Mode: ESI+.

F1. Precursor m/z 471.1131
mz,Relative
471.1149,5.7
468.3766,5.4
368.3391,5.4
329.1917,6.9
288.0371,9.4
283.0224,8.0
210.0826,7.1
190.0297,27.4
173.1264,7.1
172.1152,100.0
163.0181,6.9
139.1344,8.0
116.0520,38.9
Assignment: Ion formula probably C26H16N4NaO4+. This ion alone may not settle the call. Retention time: 458 s.

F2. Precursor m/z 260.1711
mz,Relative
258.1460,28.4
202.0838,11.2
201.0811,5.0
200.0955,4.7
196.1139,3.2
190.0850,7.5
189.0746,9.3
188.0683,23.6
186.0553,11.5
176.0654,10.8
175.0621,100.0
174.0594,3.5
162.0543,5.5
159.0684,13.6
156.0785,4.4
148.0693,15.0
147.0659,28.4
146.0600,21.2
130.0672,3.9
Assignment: Probably not a sample metabolite as such: calcium adduct ion, CaC15H26N+. A better scan would help confirm this. Retention time: 459 s.

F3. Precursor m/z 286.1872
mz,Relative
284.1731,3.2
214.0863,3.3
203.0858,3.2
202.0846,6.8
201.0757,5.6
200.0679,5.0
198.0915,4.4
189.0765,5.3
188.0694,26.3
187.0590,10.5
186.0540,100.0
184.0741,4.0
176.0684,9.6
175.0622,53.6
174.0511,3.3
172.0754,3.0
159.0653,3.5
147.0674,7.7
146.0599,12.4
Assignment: Probably not a sample metabolite as such: calcium adduct ion, CaC15H29NNa+. Retention time: 459 s.

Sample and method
Organism: Pseudomonas aeruginosa
Acquired on: microTOF LC
Strain: PA14
Genotype: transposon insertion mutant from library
Extract: ethyl acetate/methanol
Study: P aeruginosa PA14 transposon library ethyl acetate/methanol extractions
